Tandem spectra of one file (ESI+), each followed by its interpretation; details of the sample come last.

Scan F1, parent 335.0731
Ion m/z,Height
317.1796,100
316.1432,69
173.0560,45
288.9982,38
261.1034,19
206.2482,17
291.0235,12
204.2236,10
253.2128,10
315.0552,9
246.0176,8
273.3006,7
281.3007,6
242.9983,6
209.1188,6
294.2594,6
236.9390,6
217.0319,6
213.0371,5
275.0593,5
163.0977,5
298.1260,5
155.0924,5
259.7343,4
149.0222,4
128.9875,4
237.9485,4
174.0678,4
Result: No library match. No formula scored well. RT = 1286 s Collision energy 35.

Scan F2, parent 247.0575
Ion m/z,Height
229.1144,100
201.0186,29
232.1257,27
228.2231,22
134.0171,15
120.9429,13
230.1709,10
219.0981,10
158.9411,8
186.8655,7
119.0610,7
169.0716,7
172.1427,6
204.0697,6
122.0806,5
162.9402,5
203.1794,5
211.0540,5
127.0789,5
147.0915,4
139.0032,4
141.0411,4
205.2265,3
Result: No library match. No formula scored well. RT = 1366 s Collision energy 35.

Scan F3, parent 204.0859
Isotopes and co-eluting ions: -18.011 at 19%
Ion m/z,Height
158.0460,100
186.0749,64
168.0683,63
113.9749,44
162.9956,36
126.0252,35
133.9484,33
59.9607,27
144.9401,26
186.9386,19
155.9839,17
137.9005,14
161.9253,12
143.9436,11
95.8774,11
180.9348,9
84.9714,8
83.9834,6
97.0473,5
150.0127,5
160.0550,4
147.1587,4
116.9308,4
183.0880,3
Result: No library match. No formula scored well. Mass differences fit H2O to 186.0749. RT = 1411 s Collision energy 35.

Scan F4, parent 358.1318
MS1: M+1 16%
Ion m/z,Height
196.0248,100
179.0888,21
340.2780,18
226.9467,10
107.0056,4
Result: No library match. Tentative formulas, best first: C16H24NO6S+ (49% of fragment height). RT = 1480 s Collision energy 35.

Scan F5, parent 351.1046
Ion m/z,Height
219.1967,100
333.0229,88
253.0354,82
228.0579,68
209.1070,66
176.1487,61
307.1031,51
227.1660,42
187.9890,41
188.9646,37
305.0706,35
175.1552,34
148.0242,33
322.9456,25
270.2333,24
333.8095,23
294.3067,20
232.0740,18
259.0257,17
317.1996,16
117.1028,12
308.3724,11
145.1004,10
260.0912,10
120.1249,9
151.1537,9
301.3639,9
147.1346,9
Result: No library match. No formula scored well. Mass differences fit C8H13NO5 to 148.0242. RT = 1541 s Collision energy 35.

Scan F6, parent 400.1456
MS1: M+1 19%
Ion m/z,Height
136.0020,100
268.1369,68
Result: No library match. No formula scored well. RT = 1589 s Collision energy 35.

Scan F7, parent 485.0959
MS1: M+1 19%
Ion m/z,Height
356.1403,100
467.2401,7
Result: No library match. No formula scored well. RT = 1622 s Collision energy 35.

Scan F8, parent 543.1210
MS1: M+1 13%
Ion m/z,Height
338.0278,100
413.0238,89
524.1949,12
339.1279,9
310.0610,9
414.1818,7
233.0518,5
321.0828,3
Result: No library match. Tentative formulas, best first: C18H28N2O15P+ (80% of fragment height). RT = 1630 s Collision energy 35.

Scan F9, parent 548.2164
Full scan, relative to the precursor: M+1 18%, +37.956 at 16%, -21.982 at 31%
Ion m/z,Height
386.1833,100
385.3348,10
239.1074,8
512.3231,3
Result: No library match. Tentative formulas, best first: C31H31N3NaO5+ (71% of fragment height). RT = 1911 s Collision energy 35.

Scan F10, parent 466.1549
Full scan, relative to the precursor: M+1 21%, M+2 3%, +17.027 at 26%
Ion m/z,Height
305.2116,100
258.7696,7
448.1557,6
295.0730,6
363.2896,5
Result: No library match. Tentative formulas, best first: C22H30NO6P2+ (56% of fragment height). RT = 1936 s Collision energy 35.

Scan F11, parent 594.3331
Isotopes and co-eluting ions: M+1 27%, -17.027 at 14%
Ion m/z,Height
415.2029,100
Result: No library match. Tentative formulas, best first: C37H44N3O4+ (88% of fragment height). RT = 2193 s Collision energy 35.

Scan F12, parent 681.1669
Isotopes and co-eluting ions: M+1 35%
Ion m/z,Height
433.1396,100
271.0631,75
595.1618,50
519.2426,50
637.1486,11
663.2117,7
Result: Best ion formula, uncertain: C30H33O18+. This scan alone may not settle the call. RT = 2522 s Collision energy 35.

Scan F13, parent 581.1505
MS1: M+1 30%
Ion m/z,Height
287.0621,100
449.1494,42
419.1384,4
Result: The ion is C26H29O15+. This scan alone may not settle the call. RT = 2602 s Collision energy 35.
Peak assignments: 287.0621: C8H15O11+
Structure candidates, most likely first: Cyanidine-3-O-sambubioside, OCC1OC(Oc2cc3c(O)cc(O)cc3[o+]c2-c2ccc(O)c(O)c2)C(OC2OCC(O)C(O)C2O)C(O)C1O as [M]+, p=29%; O=c1c(OC2OC(CO)C(O)C(OC3OCC(O)C(O)C3O)C2O)c(-c2ccc(O)cc2)oc2cc(O)cc(O)c12 as [M+H]+, p=3%; something else, p=68%

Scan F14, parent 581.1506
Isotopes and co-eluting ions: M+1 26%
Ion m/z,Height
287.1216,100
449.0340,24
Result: Best ion formula, uncertain: C26H29O15+. This scan alone may not settle the call. Much of the strong signal is not assigned to this ion. RT = 2670 s Collision energy 35.

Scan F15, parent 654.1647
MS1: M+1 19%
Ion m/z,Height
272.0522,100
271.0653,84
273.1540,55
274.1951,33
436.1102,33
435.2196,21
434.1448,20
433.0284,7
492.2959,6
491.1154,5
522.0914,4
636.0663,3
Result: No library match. Tentative formulas, best first: C20H36N3O19S+ (86% of fragment height). RT = 2859 s Collision energy 35.

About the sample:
Listed for the study as a whole: Petroselinum crispum, blank sample
Mass spectrometer: LTQ-FT (Thermo Fisher Scientific)
Sample: treatment: greenhouse grown, 34S labeled; organism: Petroselinum crispum; cultivar: Paramount
Dataset: LC-MS analysis of parsley
